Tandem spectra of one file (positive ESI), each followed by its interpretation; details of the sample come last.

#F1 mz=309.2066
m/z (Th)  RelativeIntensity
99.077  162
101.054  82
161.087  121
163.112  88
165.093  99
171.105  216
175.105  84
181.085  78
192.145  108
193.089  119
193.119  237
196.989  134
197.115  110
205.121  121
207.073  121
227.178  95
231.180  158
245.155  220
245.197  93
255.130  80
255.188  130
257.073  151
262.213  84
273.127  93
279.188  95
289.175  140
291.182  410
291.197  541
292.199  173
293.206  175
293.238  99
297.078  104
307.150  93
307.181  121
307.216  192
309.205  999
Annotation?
Best ion formula, uncertain: C18H29O4+. This scan alone may not settle the call. Much of the strong signal is not assigned to this ion. Elutes at 312 s.

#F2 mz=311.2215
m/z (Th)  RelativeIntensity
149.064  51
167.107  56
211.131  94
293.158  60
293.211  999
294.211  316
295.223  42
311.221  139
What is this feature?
Ion C18H31O4+, likely [M+H]+ of C18H30O4; structure open. Elutes at 340 s.
Fragment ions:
  167.107: C10H15O2+
  211.131: C12H19O3+
  293.211: C18H29O3+
  311.221: C18H31O4+ (precursor)

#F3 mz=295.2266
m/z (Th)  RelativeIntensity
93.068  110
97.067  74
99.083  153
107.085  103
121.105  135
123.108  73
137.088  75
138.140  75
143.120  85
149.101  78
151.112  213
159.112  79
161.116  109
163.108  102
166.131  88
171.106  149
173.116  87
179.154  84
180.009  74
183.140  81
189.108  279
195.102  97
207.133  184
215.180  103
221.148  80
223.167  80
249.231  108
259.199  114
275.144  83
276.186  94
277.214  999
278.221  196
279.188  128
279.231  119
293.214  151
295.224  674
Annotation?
Ion formula C18H31O3+; adduct and structure open. Elutes at 320 s.

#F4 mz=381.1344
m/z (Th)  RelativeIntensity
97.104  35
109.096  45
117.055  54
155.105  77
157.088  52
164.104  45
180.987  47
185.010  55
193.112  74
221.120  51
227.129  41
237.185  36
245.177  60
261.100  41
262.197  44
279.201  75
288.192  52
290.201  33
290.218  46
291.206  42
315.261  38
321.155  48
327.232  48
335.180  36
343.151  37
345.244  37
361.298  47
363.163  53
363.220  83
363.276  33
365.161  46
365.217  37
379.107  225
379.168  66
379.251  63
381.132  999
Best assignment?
Best ion formula, uncertain: C20H22NaO6+. This ion alone may not settle the call. Elutes at 322 s.

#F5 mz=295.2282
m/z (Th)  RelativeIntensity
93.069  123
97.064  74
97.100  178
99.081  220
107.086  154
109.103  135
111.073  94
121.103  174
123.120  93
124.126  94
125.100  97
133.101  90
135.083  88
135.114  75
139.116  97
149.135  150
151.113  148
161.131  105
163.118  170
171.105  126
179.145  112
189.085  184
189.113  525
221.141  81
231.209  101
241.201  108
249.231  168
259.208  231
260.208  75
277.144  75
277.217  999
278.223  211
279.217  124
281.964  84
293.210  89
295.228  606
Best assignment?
Best ion formula, uncertain: C18H31O3+. Elutes at 306 s.
Fragment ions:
  93.069: C7H9+
  97.064: C6H9O+
  97.100: C7H13+
  99.081: C6H11O+
  107.086: C8H11+
  109.103: C8H13+
  133.101: C10H13+
  151.113: C10H15O+
  161.131: C12H17+
  231.209: C17H27+
  259.208: C18H27O+
  277.217: C18H29O2+
  295.228: C18H31O3+ (precursor)

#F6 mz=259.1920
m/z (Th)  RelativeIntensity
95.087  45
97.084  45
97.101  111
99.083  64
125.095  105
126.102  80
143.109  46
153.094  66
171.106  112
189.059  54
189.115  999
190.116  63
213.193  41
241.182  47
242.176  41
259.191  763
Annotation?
Best ion formula, uncertain: C14H27O4+. This scan alone may not settle the call. Much of the strong signal is not assigned to this ion. Elutes at 329 s.

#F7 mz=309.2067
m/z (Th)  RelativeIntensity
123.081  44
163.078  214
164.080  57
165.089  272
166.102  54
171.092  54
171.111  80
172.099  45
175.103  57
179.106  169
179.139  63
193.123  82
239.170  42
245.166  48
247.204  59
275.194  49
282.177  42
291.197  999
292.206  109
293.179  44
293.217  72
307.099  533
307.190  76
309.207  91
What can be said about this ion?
Best ion formula, uncertain: C18H29O4+. This scan alone may not settle the call. Elutes at 350 s.
Fragment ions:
  123.081: C8H11O+
  179.106: C11H15O2+
  193.123: C12H17O2+
  247.204: C17H27O+
  291.197: C18H27O3+
  309.207: C18H29O4+ (precursor)

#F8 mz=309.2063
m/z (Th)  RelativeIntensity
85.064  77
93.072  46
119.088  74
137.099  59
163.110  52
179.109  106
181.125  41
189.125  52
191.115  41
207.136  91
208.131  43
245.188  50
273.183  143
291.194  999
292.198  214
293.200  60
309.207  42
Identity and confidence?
Ion C18H29O4+, likely [M+H]+ of C18H28O4; structure open. Elutes at 316 s.
Fragment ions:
  85.064: C5H9O+
  163.110: C11H15O+
  207.136: C13H19O2+
  245.188: C17H25O+
  273.183: C18H25O2+
  291.194: C18H27O3+
  309.207: C18H29O4+ (precursor)

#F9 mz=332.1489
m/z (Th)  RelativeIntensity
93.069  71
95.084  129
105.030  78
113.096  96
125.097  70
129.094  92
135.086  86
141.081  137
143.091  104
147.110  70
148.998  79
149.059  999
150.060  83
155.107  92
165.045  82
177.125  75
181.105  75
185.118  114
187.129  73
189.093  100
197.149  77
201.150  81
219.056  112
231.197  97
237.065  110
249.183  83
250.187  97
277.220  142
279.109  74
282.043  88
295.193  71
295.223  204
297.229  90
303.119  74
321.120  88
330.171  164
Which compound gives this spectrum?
Best ion formula, uncertain: C18H22NO5+. Elutes at 290 s.
Possible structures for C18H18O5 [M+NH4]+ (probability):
  Diethylene glycol dibenzoate, O=C(OCCOCCOC(=O)c1ccccc1)c1ccccc1 (0.10)
  not listed (0.90)
Fragment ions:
  93.069: C7H9+
  95.084: C7H11+
  113.096: C7H13O+
  125.097: C8H13O+
  149.059: C9H9O2+
  155.107: C9H15O2+
  185.118: C10H17O3+
  189.093: C12H13O2+

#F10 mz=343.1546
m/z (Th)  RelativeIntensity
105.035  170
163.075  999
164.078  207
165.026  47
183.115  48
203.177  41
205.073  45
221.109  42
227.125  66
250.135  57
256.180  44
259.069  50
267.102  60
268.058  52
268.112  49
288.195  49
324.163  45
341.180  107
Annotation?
Likely Di(propylene glycol) dibenzoate, CC(COCC(C)OC(=O)c1ccccc1)OC(=O)c1ccccc1 (C20H22O5, [M+H]+). Elutes at 297 s.
Possible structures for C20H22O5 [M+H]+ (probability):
  Di(propylene glycol) dibenzoate, CC(COCC(C)OC(=O)c1ccccc1)OC(=O)c1ccccc1 (0.79)
  2-(2-benzoyloxypropoxy)propyl benzoate, CC(COC(=O)c1ccccc1)OCC(C)OC(=O)c1ccccc1 (0.04)
  not listed (0.17)
Fragment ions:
  105.035: C7H5O+ benzoyl
  163.075: C10H11O2+ (*CC(C)OC(=O)c1ccccc1)
  183.115: C14H15+
  267.102: C17H15O3+

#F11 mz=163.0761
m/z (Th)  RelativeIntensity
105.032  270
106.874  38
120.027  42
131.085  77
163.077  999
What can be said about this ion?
Best ion formula, uncertain: C10H11O2+. Possibly formed in the source. Elutes at 349 s.
Fragment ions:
  105.032: C7H5O+
  163.077: C10H11O2+ (precursor)

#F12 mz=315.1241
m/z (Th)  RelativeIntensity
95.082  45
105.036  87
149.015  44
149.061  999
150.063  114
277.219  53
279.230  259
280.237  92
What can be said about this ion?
Likely Diethylene glycol dibenzoate, O=C(OCCOCCOC(=O)c1ccccc1)c1ccccc1 (C18H18O5, [M+H]+). This scan alone may not settle the call. Elutes at 312 s.
Possible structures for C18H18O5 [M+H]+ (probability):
  Diethylene glycol dibenzoate, O=C(OCCOCCOC(=O)c1ccccc1)c1ccccc1 (0.80)
  not listed (0.20)
Fragment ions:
  149.061: C9H9O2+ (*CCOC(=O)c1ccccc1)

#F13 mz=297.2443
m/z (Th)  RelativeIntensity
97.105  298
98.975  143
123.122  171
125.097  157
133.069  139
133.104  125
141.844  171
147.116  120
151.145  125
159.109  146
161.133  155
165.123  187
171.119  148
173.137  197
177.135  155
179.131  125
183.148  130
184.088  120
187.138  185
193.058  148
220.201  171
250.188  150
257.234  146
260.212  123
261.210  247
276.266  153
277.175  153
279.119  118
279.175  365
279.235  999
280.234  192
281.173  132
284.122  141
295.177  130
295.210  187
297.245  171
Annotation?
Ion formula C18H33O3+; adduct and structure open. This scan alone may not settle the call. Much of the strong signal is not assigned to this ion. Elutes at 292 s.

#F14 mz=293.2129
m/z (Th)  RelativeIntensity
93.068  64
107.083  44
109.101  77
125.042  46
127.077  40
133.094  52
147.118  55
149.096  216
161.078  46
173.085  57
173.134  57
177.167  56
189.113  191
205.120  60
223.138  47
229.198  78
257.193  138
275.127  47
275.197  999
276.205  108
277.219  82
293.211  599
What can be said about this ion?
Ion formula C18H29O3+; adduct and structure open. This scan alone may not settle the call. Much of the strong signal is not assigned to this ion. Elutes at 292 s.

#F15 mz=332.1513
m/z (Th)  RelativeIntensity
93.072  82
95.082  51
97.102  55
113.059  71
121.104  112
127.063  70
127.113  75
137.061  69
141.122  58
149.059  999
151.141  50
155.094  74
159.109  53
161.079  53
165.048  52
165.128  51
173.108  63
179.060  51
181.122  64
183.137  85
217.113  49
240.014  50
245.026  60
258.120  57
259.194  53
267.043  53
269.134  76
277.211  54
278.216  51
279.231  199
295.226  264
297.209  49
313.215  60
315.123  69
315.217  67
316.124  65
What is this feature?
Best ion formula, uncertain: C18H22NO5+. This scan alone may not settle the call. Elutes at 289 s.
Fragment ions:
  93.072: C7H9+
  97.102: C7H13+
  113.059: C6H9O2+
  127.113: C8H15O+
  137.061: C8H9O2+
  149.059: C9H9O2+
  161.079: C7H13O4+
  165.128: C11H17O+
  181.122: C11H17O2+
  315.123: C18H19O5+

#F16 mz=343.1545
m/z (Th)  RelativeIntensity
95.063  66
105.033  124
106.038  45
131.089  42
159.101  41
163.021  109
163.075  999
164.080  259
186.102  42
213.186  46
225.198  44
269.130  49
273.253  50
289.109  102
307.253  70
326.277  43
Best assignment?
Likely Di(propylene glycol) dibenzoate, CC(COCC(C)OC(=O)c1ccccc1)OC(=O)c1ccccc1 (C20H22O5, [M+H]+). Elutes at 348 s.
Possible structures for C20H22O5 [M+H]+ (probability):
  Di(propylene glycol) dibenzoate, CC(COCC(C)OC(=O)c1ccccc1)OC(=O)c1ccccc1 (0.81)
  2-(2-benzoyloxypropoxy)propyl benzoate, CC(COC(=O)c1ccccc1)OCC(C)OC(=O)c1ccccc1 (0.03)
  not listed (0.16)
Fragment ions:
  105.033: C7H5O+ benzoyl
  159.101: C8H15O3+
  163.075: C10H11O2+ (*CC(C)OC(=O)c1ccccc1)
  289.109: C16H17O5+

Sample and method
Species: Homo sapiens
MS platform: maXis
Study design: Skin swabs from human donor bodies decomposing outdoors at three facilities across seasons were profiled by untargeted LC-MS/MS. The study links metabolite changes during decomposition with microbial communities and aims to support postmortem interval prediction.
Extract: 80% methanol
Clinical group: deceased
Treatment: decomposition of donor body outdoors
Method: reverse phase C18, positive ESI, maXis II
Material: skin swab
Study: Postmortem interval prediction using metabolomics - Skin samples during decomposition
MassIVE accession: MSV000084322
